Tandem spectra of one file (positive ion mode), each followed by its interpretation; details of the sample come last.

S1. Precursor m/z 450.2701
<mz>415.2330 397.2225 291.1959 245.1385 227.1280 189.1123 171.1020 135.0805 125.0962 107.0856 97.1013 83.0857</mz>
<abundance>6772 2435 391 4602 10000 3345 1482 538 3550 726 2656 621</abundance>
Best ion formula, uncertain: C21H40NO9+. Retention time: 7.9 min.
Peak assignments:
- 83.0857 = C6H11+
- 97.1013 = C7H13+
- 107.0856 = C8H11+
- 125.0962 = C8H13O+
- 135.0805 = C9H11O+
- 171.1020 = C9H15O3+
- 189.1123 = C9H17O4+
- 227.1280 = C12H19O4+
- 245.1385 = C12H21O5+
- 397.2225 = C21H33O7+ (2 H2O + NH3 lost)
- 415.2330 = C21H35O8+ (H2O + NH3 lost)

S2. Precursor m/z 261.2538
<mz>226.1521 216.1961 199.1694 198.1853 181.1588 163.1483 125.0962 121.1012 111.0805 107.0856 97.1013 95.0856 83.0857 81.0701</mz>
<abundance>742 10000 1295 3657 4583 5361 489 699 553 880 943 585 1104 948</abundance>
Best ion formula, uncertain: C14H33N2O2+. Retention time: 6.6 min.
Peak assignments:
- 81.0701 = C6H9+
- 83.0857 = C6H11+
- 95.0856 = C7H11+
- 97.1013 = C7H13+
- 107.0856 = C8H11+
- 111.0805 = C7H11O+
- 125.0962 = C8H13O+
- 198.1853 = C12H24NO+ (C2H9NO lost)
- 216.1961 = C12H26NO2+ (C2H7N lost)

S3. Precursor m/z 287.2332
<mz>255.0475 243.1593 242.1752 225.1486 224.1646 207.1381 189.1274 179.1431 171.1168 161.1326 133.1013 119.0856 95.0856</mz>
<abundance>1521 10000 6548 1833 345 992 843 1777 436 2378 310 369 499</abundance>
Best ion formula, uncertain: C15H31N2O3+. The call may need more than this one scan. Some main peaks are unassigned, so the spectrum may be mixed. Retention time: 6.3 min.

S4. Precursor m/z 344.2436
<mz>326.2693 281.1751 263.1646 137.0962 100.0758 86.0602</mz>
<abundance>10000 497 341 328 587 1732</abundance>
Composition C18H34NO5+; not identified further. A better scan would help confirm this. Some main peaks are unassigned, so the spectrum may be mixed. Retention time: 6.9 min.

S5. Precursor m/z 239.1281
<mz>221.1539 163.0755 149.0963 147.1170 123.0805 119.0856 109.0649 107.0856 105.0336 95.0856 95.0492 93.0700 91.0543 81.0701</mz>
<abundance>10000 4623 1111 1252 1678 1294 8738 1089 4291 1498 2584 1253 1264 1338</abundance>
Ion C13H19O4+, likely [M+H]+ of C13H18O4; structure open. Retention time: 7.5 min.
Peak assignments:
- 81.0701 = C6H9+
- 91.0543 = C7H7+
- 93.0700 = C7H9+
- 95.0492 = C6H7O+
- 95.0856 = C7H11+
- 105.0336 = C7H5O+
- 107.0856 = C8H11+
- 109.0649 = C7H9O+
- 119.0856 = C9H11+
- 123.0805 = C8H11O+
- 147.1170 = C11H15+ (C2H4O4 lost)
- 149.0963 = C10H13O+ (C3H6O3 lost)
- 163.0755 = C10H11O2+ (C3H8O2 lost)

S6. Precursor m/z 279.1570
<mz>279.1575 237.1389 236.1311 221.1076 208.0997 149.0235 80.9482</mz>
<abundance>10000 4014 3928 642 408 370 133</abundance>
Composition C14H24NaO4+; not identified further. Another ion of the same compound would help confirm this. Retention time: 7.5 min.

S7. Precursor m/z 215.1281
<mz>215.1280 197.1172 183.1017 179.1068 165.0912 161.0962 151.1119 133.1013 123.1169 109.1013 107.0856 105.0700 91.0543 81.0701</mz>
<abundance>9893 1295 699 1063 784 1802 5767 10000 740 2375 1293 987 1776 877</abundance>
A weak lead: FA 11:2;O2, C11H18O4, [M+H]+. Retention time: 5.9 min.
Peak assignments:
- 81.0701 = C6H9+
- 91.0543 = C7H7+
- 105.0700 = C8H9+
- 107.0856 = C8H11+
- 109.1013 = C8H13+
- 123.1169 = C9H15+ (C2H4O4 lost)
- 151.1119 = C10H15O+ (CH2O2 + H2O lost)
- 161.0962 = C11H13O+ (3 H2O lost)
- 165.0912 = C10H13O2+ (CH6O2 lost)
- 179.1068 = C11H15O2+ (2 H2O lost)
- 183.1017 = C10H15O3+ (CH4O lost)
- 197.1172 = C11H17O3+ (H2O lost)
- 215.1280 = precursor

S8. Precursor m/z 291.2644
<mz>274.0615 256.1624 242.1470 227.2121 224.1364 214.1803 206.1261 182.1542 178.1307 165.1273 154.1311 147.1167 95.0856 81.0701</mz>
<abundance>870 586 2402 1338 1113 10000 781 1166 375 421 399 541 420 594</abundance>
Fragments with one fitting formula: 81.0701 C6H9+. Retention time: 7.5 min.

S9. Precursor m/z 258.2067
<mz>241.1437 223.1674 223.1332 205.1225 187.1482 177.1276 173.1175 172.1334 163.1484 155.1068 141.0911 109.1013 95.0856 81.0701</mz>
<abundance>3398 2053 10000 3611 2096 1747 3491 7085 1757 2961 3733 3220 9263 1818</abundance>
Composition C14H28NO3+; not identified further. A better scan would help confirm this. Retention time: 7.0 min.
Peak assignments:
- 81.0701 = C6H9+
- 95.0856 = C7H11+
- 109.1013 = C8H13+
- 141.0911 = C8H13O2+
- 155.1068 = C9H15O2+
- 163.1484 = C12H19+ (C2H9NO3 lost)
- 172.1334 = C9H18NO2+ (C5H10O lost)
- 173.1175 = C9H17O3+ (C5H11N lost)
- 177.1276 = C12H17O+ (C2H11NO2 lost)
- 187.1482 = C14H19+ (H9NO3 lost)

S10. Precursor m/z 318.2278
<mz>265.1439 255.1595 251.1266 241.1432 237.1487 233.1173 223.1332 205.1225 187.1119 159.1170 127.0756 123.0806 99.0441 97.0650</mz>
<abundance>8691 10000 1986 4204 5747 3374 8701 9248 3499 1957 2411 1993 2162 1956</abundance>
Best ion formula, uncertain: C16H32NO5+. A better scan would help confirm this. Retention time: 6.2 min.
Peak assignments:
- 97.0650 = C6H9O+
- 99.0441 = C5H7O2+
- 123.0806 = C8H11O+
- 127.0756 = C7H11O2+
- 159.1170 = C12H15+
- 187.1119 = C13H15O+
- 205.1225 = C13H17O2+
- 223.1332 = C13H19O3+ (C3H13NO2 lost)
- 237.1487 = C14H21O3+ (C2H11NO2 lost)
- 241.1432 = C13H21O4+ (C3H11NO lost)
- 255.1595 = C14H23O4+ (C2H9NO lost)

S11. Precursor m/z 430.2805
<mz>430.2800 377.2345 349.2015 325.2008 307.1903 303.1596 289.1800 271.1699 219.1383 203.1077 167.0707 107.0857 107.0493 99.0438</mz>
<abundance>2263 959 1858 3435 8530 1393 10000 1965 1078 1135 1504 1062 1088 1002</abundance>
Fragments with one fitting formula: 167.0707 C9H11O3+, 107.0857 C8H11+, 107.0493 C7H7O+, 99.0438 C5H7O2+. Tentative formulas, best first: C22H40NO7+ (score 0.28, explains 55%). Retention time: 7.8 min.

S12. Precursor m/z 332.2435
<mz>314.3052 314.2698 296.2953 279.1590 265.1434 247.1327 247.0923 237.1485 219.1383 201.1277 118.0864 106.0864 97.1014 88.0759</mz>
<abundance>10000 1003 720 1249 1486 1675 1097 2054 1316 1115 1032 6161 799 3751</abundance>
Best ion formula, uncertain: C17H34NO5+. Retention time: 7.0 min.

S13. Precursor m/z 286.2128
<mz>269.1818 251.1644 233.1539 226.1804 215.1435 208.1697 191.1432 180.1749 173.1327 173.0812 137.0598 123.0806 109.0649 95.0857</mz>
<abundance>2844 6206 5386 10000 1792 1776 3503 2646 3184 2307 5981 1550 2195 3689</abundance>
Ion C14H28N3O3+, likely [M+H]+ of C14H27N3O3; structure open. A better scan would help confirm this. Retention time: 6.7 min.
Peak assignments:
- 95.0857 = C7H11+
- 109.0649 = C7H9O+
- 123.0806 = C8H11O+
- 137.0598 = C8H9O2+
- 173.1327 = C13H17+
- 180.1749 = C12H22N+
- 191.1432 = C13H19O+ (CH9N3O2 lost)
- 208.1697 = C13H22NO+ (CH6N2O2 lost)
- 226.1804 = C13H24NO2+ (CH4N2O lost)

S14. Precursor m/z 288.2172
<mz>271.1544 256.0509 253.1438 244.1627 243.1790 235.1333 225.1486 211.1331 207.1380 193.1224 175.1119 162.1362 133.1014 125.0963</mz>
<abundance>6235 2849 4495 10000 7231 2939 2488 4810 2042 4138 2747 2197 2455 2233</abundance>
Best ion formula, uncertain: C15H30NO4+. A better scan would help confirm this. Retention time: 6.3 min.

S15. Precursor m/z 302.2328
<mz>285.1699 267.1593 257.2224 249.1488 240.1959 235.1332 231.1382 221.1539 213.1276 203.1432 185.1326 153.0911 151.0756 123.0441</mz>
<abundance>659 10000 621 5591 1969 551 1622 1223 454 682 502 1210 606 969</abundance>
Best ion formula, uncertain: C16H32NO4+. Some main peaks are unassigned, so the spectrum may be mixed. Retention time: 6.7 min.

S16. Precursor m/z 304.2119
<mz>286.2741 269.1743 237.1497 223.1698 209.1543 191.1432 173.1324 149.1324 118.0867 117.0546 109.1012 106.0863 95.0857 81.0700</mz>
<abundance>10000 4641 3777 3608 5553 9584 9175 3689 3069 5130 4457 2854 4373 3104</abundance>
Best ion formula, uncertain: C15H30NO5+. Retention time: 6.5 min.
Peak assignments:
- 81.0700 = C6H9+
- 95.0857 = C7H11+
- 106.0863 = C4H12NO2+
- 109.1012 = C8H13+
- 117.0546 = C5H9O3+
- 118.0867 = C5H12NO2+
- 149.1324 = C11H17+
- 173.1324 = C13H17+
- 191.1432 = C13H19O+
- 209.1543 = C13H21O2+ (C2H9NO3 lost)
- 223.1698 = C14H23O2+ (CH7NO3 lost)
- 237.1497 = C14H21O3+ (CH9NO2 lost)
- 269.1743 = C15H25O4+ (H2O + NH3 lost)

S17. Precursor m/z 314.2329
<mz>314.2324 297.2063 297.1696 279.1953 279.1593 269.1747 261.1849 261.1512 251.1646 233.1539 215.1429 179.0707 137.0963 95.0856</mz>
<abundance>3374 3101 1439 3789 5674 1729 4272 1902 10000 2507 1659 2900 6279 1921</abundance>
Ion C17H32NO4+, likely [M+NH4]+ of C17H28O4; structure open. Retention time: 7.3 min.
Peak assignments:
- 95.0856 = C7H11+
- 137.0963 = C9H13O+
- 215.1429 = C15H19O+ (C2H13NO3 lost)
- 233.1539 = C15H21O2+ (C2H11NO2 lost)
- 251.1646 = C15H23O3+ (C2H9NO lost)
- 261.1849 = C17H25O2+ (2 H2O + NH3 lost)
- 269.1747 = C15H25O4+ (C2H7N lost)
- 279.1953 = C17H27O3+ (H2O + NH3 lost)
- 297.2063 = C17H29O4+ (NH3 lost)
- 314.2324 = precursor

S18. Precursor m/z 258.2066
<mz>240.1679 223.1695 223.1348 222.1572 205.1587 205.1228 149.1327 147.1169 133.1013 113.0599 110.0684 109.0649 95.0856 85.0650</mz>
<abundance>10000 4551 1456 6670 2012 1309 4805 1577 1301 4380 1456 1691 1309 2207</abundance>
Ion C14H28NO3+, likely [M+NH4]+ of C14H24O3; structure open. Retention time: 7.5 min.
Peak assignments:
- 85.0650 = C5H9O+
- 95.0856 = C7H11+
- 109.0649 = C7H9O+
- 113.0599 = C6H9O2+
- 147.1169 = C11H15+
- 149.1327 = C11H17+
- 205.1587 = C14H21O+ (2 H2O + NH3 lost)
- 223.1695 = C14H23O2+ (H2O + NH3 lost)

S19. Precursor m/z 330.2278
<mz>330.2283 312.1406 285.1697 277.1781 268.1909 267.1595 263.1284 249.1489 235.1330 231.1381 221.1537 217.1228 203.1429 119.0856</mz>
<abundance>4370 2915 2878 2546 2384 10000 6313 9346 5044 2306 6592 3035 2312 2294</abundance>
Best ion formula, uncertain: C17H32NO5+. Retention time: 6.4 min.
Peak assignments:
- 119.0856 = C9H11+
- 203.1429 = C14H19O+
- 217.1228 = C14H17O2+
- 221.1537 = C14H21O2+
- 231.1381 = C15H19O2+ (C2H13NO3 lost)
- 235.1330 = C14H19O3+ (C3H13NO2 lost)
- 249.1489 = C15H21O3+ (C2H11NO2 lost)
- 267.1595 = C15H23O4+ (C2H9NO lost)
- 268.1909 = C15H26NO3+ (C2H6O2 lost)
- 285.1697 = C15H25O5+ (C2H7N lost)
- 330.2283 = precursor

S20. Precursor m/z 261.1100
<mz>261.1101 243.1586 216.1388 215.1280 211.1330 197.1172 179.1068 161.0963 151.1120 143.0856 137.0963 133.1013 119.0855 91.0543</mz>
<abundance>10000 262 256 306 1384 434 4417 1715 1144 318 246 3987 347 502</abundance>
Ion C13H18NaO4+, likely [M+Na]+ of C13H18O4; structure open. Retention time: 7.5 min.
Peak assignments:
- 91.0543 = C7H7+
- 119.0855 = C9H11+
- 137.0963 = C9H13O+
- 143.0856 = C11H11+
- 151.1120 = C10H15O+
- 161.0963 = C11H13O+
- 179.1068 = C11H15O2+ (C2H3NaO2 lost)
- 197.1172 = C11H17O3+ (C2HNaO lost)
- 261.1101 = precursor

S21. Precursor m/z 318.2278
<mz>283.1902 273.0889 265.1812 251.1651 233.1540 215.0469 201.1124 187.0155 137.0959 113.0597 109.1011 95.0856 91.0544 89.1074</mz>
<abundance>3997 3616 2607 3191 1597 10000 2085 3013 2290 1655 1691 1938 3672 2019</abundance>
Composition C16H32NO5+; not identified further. Another ion of the same compound would help confirm this. Retention time: 7.3 min.
Peak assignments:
- 91.0544 = C7H7+
- 95.0856 = C7H11+
- 109.1011 = C8H13+
- 113.0597 = C6H9O2+
- 137.0959 = C9H13O+
- 201.1124 = C10H17O4+
- 233.1540 = C15H21O2+ (CH11NO3 lost)
- 251.1651 = C15H23O3+ (CH9NO2 lost)
- 283.1902 = C16H27O4+ (H2O + NH3 lost)

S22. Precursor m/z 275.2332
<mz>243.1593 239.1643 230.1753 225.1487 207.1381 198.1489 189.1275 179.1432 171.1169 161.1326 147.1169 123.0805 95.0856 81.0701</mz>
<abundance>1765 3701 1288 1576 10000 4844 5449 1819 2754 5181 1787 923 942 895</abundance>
Best ion formula, uncertain: C14H31N2O3+. Another ion of the same compound would help confirm this. Some main peaks are unassigned, so the spectrum may be mixed. Retention time: 7.3 min.

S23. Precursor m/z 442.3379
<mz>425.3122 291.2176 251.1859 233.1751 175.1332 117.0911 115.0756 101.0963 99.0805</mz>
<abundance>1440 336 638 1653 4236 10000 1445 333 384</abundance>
[M+NH4]+ of C21H44O8, probably PPG (7), CC(O)COC(C)COC(C)COC(C)COC(C)COC(C)COC(C)CO. Likely class: Organooxygen compounds. Retention time: 6.9 min.
Peak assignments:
- 115.0756 = C6H11O2+
- 117.0911 = C6H13O2+
- 175.1332 = C9H19O3+
- 233.1751 = C12H25O4+
- 251.1859 = C12H27O5+
- 425.3122 = C21H45O8+ (NH3 lost)
Ranked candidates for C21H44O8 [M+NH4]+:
- PPG (7), CC(O)COC(C)COC(C)COC(C)COC(C)COC(C)COC(C)CO, p=0.76
- CC(O)COCC(C)OCC(C)OCC(C)OCC(C)OCC(C)OCC(C)O, p=0.04
- other, p=0.20

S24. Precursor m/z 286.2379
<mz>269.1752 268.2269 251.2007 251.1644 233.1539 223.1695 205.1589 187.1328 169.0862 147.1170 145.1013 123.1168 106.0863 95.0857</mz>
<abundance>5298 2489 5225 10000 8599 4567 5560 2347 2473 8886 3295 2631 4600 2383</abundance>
Best ion formula, uncertain: C16H32NO3+. Retention time: 7.8 min.
Peak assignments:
- 95.0857 = C7H11+
- 123.1168 = C9H15+
- 145.1013 = C11H13+
- 147.1170 = C11H15+
- 187.1328 = C10H19O3+ (C6H13N lost)
- 205.1589 = C14H21O+ (C2H11NO2 lost)
- 223.1695 = C14H23O2+ (C2H9NO lost)
- 251.2007 = C16H27O2+ (H2O + NH3 lost)
- 268.2269 = C16H30NO2+ (H2O lost)

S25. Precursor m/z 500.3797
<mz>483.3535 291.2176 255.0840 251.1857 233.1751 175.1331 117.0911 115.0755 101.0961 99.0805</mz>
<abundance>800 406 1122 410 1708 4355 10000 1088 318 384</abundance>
[M+NH4]+ of C24H50O9, probably PPG (8), CC(O)COC(C)COC(C)COC(C)COC(C)COC(C)COC(C)COC(C)CO. Retention time: 7.6 min.
Peak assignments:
- 115.0755 = C6H11O2+
- 117.0911 = C6H13O2+
- 175.1331 = C9H19O3+
- 233.1751 = C12H25O4+
- 251.1857 = C12H27O5+
- 483.3535 = C24H51O9+ (NH3 lost)
Ranked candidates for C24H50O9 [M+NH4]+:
- PPG (8), CC(O)COC(C)COC(C)COC(C)COC(C)COC(C)COC(C)COC(C)CO, p=0.77
- OCCCOCCCOCCCOCCCOCCCOCCCOCCCOCCCO, p=0.05
- CC(O)COC(C)COC(C)COC(C)COCC(C)OCC(C)OCC(C)OCC(C)O, p=0.04
- other, p=0.14

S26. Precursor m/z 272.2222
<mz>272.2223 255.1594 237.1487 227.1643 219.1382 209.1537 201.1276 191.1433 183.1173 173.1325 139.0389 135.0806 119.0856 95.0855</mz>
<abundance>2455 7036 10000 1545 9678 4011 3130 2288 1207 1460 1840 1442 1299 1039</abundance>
Ion C15H30NO3+, likely [M+NH4]+ of C15H26O3; structure open. Some main peaks are unassigned, so the spectrum may be mixed. Retention time: 7.5 min.

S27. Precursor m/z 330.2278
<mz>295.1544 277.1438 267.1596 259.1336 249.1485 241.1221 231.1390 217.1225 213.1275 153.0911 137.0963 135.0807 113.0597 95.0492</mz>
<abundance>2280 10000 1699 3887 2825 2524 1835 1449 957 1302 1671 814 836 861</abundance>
Best ion formula, uncertain: C17H32NO5+. The call may need more than this one scan. Some main peaks are unassigned, so the spectrum may be mixed. Retention time: 5.6 min.

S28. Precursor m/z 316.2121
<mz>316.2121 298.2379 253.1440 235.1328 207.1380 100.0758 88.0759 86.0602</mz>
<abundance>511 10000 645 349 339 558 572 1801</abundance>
Best ion formula, uncertain: C16H30NO5+. Some main peaks are unassigned, so the spectrum may be mixed. Retention time: 5.7 min.

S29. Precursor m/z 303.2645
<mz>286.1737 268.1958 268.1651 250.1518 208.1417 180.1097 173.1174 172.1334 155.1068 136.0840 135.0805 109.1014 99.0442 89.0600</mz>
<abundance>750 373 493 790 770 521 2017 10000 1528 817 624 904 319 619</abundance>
Fragments with one fitting formula: 173.1174 C9H17O3+, 172.1334 C9H18NO2+, 109.1014 C8H13+, 89.0600 C4H9O2+. Tentative formulas, best first: C16H35N2O3+ (score 0.41, explains 68%). Retention time: 7.0 min.

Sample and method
Source given for the study: Ocean Environmental Samples
Mass spectrometer: Q Exactive
This injection: method: Q Exactive LC-MS
Dataset: 220420 PlumesBlooms EnvMetabOrbi
Tags: Ocean
MassIVE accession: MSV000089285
